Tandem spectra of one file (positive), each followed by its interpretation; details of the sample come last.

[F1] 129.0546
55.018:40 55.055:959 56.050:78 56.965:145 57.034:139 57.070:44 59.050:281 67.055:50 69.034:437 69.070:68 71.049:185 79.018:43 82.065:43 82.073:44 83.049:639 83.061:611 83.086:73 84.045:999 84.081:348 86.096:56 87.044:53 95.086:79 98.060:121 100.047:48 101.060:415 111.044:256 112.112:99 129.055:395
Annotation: Precursor loses CO to 101.060, CH2O2 to 83.049, C2H4O2 to 69.034, C2H2O3 to 55.055. By mass alone: 101.060 C5H9O2+, 87.044 C4H7O2+, 84.045 C4H6NO+, 83.061 C4H7N2+, 83.049 C5H7O+, 71.049 C4H7O+, 69.070 C5H9+, 69.034 C4H5O+, 59.050 C3H7O+, 57.034 C3H5O+, 56.050 C3H6N+, 55.055 C4H7+. Often a marker: 84.045 (glutamate or glutamine fragment); isomers are possible. tR 0.7 min.

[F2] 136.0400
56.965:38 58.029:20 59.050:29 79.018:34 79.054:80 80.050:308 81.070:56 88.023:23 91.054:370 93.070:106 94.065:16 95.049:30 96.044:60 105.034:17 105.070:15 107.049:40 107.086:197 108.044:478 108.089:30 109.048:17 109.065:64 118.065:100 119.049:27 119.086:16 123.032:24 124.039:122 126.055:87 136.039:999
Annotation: Ion formula C7H6NO2+; adduct and structure open. tR 0.7 min.

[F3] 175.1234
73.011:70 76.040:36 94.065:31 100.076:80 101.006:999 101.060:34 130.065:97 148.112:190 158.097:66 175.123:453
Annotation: Ion formula C11H15N2+; adduct and structure open. A better scan would help confirm this. Some main peaks are unassigned, so the spectrum may be mixed. tR 0.7 min.

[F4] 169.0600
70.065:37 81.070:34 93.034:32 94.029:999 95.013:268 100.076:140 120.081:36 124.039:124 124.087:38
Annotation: C7H9N2O3+; most likely C7H8N2O3 as [M+H]+. No structure assigned. tR 0.7 min.
Annotated peaks: 94.029 C5H4NO+ | 95.013 C5H3O2+ | 124.039 C6H6NO2+

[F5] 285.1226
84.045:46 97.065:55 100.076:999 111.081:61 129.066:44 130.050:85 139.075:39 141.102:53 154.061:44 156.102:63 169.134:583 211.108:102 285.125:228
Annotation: By mass alone: 156.102 C8H14NO2+, 130.050 C5H8NO3+, 111.081 C7H11O+, 100.076 C5H10NO+, 97.065 C6H9O+. tR 0.7 min.

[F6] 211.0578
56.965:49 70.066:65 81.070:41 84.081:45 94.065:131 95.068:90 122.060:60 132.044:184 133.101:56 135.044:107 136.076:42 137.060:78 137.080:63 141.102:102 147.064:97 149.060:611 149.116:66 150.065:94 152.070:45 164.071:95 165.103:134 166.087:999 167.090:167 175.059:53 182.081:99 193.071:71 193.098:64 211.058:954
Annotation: Best ion formula, uncertain: C8H12NaO5+. Another ion of the same compound would help confirm this. Some main peaks are unassigned, so the spectrum may be mixed. tR 0.7 min.

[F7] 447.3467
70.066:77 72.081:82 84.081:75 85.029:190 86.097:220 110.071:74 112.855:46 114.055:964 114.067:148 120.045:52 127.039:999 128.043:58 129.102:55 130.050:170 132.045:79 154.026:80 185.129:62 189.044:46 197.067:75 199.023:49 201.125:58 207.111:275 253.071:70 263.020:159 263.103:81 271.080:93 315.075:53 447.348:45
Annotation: By mass alone: 130.050 C5H8NO3+, 127.039 C6H7O3+, 114.055 C5H8NO2+, 86.097 C5H12N+, 85.029 C4H5O2+, 84.081 C5H10N+, 72.081 C4H10N+, 70.066 C4H8N+. Often a marker: 86.097 (leucine or isoleucine immonium); isomers are possible. tR 0.7 min.

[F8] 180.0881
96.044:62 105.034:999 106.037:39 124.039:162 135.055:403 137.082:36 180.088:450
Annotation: C7H10N5O+; most likely C7H9N5O as [M+H]+. No structure assigned. tR 0.7 min.

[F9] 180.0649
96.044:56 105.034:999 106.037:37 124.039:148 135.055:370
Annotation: Likely Hippuric acid, O=C(O)CNC(=O)c1ccccc1 (C9H9NO3, [M+H]+). tR 0.7 min.
Annotated peaks: 96.044 C5H6NO+ | 105.034 C7H5O+ benzoyl | 124.039 C6H6NO2+
Chance of each structure for C9H9NO3 [M+H]+: Hippuric acid, O=C(O)CNC(=O)c1ccccc1: 0.90 | none of these: 0.10

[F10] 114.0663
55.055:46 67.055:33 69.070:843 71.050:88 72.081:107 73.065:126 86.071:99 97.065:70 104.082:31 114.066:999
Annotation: Best ion formula, uncertain: C4H8N3O+. A better scan would help confirm this. Some main peaks are unassigned, so the spectrum may be mixed. tR 0.7 min.

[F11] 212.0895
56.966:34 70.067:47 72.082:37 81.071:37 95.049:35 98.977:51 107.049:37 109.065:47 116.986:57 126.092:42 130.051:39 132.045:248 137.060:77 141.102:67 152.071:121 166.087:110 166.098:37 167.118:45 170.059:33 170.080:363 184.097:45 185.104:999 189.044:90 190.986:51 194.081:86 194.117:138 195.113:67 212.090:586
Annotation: Ion formula C8H15NNaO4+; adduct and structure open. Another ion of the same compound would help confirm this. tR 0.7 min.

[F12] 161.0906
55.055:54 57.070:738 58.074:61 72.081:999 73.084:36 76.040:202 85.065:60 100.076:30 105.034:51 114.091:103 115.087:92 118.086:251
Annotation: C6H13N2O3+; most likely C6H12N2O3 as [M+H]+. No structure assigned. Class: Carboxylic acids and derivatives. tR 0.8 min.
Annotated peaks: 55.055 C4H7+ | 57.070 C4H9+ | 72.081 C4H10N+ | 76.040 C2H6NO2+ | 85.065 C5H9O+ | 115.087 C5H11N2O+ | 118.086 C5H12NO2+
Chance of each structure for C6H12N2O3 [M+H]+: N-carbamoyl-valine, CC(C)C(NC(N)=O)C(=O)O: 0.19 | none of these: 0.81

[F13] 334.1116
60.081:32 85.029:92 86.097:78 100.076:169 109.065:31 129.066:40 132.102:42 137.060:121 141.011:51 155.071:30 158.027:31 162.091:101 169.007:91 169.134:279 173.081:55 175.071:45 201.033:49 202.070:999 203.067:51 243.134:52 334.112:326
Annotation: C12H17N5NaO5+; most likely C12H17N5O5 as [M+Na]+. No structure assigned. tR 0.8 min.
Annotated peaks: 85.029 C4H5O2+ | 86.097 C5H12N+ | 100.076 C5H10NO+ | 132.102 C6H14NO2+ | 137.060 C8H9O2+ | 162.091 C10H12NO+ | 169.134 C9H17N2O+ | 173.081 C8H13O4+ | 175.071 C6H11N2O4+ | 202.070 C7H9N5NaO+ | 203.067 C7H11N2O5+ | 334.112 C12H17N5NaO5+ precursor
Chance of each structure for C12H17N5O5 [M+Na]+: N2,N2-Dimethylguanosine, CN(C)c1nc2c(ncn2C2OC(CO)C(O)C2O)c(=O)[nH]1: 0.09 | CCNc1nc2c(ncn2C2OC(CO)C(O)C2O)c(=O)[nH]1: 0.04 | none of these: 0.87

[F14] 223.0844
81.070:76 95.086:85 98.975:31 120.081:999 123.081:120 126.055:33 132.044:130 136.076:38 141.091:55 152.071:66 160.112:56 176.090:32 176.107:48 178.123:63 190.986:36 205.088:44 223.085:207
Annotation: By mass alone: 141.091 C8H13O2+, 120.081 C8H10N+, 81.070 C6H9+. Often a marker: 120.081 (phenylalanine immonium); isomers are possible. tR 0.8 min.

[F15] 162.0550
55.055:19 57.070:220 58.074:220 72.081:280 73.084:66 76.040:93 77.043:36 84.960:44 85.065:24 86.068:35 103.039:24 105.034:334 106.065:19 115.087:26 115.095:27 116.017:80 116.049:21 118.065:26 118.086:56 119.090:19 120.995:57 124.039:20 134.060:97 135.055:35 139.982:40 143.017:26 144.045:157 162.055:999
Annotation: Ion formula C9H8NO2+; adduct and structure open. tR 0.8 min.

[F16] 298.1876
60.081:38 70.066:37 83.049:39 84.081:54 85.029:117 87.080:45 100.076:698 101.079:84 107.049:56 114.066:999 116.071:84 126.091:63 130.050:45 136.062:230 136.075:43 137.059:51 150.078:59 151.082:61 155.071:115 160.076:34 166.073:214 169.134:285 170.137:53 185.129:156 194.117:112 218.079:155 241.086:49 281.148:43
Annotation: By mass alone: 126.091 C7H12NO+, 114.066 C4H8N3O+, 85.029 C4H5O2+, 84.081 C5H10N+. Formula candidates: C13H24N5O3+ 0.28. tR 0.8 min.

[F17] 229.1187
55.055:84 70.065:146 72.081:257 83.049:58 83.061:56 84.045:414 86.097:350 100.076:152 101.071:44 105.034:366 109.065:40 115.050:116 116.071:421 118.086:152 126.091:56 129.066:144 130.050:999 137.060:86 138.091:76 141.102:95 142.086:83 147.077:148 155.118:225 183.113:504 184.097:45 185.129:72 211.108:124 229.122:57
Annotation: C10H17N2O4+; most likely C10H16N2O4 as [M+H]+. No structure assigned. Class: Carboxylic acids and derivatives. A better scan would help confirm this. tR 0.8 min.
Annotated peaks: 55.055 C4H7+ | 70.065 C4H8N+ | 72.081 C4H10N+ | 83.049 C5H7O+ | 83.061 C4H7N2+ | 84.045 C4H6NO+ | 86.097 C5H12N+ | 100.076 C5H10NO+ | 101.071 C4H9N2O+ | 105.034 C7H5O+ | 109.065 C7H9O+ | 115.050 C4H7N2O2+ | 116.071 C5H10NO2+ | 118.086 C5H12NO2+ | 126.091 C7H12NO+ | 129.066 C5H9N2O2+ | 130.050 C5H8NO3+ | 137.060 C8H9O2+ | 138.091 C8H12NO+ | 141.102 C7H13N2O+ | 142.086 C7H12NO2+ | 147.077 C5H11N2O3+ | 155.118 C8H15N2O+ | 183.113 C9H15N2O2+ | 184.097 C9H14NO3+ | 185.129 C9H17N2O2+ | 211.108 C10H15N2O3+

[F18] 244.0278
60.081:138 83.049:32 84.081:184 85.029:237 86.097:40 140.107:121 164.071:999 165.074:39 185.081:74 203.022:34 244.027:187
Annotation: Precursor loses SO3 to 164.071. Formula candidates: C9H10NO5S+ 0.66. If right, neutral C9H9NO5S, [M+H]+. Under C9H10NO5S+: fragment formulas: 164.071 C9H10NO2+, 85.029 C4H5O2+. tR 0.8 min.

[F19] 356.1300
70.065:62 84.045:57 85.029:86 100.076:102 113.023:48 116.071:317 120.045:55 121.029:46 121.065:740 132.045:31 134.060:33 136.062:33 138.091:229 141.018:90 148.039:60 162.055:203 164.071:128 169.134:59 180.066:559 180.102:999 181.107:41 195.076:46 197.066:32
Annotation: By mass alone: 116.071 C5H10NO2+, 85.029 C4H5O2+, 84.045 C4H6NO+, 70.065 C4H8N+. tR 0.8 min.

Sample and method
Sample origin: Homo sapiens
Mass spectrometer: Q Exactive
Method: C18 positive ESI, Q Exactive
Material: urine
Clinical group: healthy
Extract: methanol
Dataset: Amerindians UrbanizationGradient
Keywords: feces, urine, skin, urban
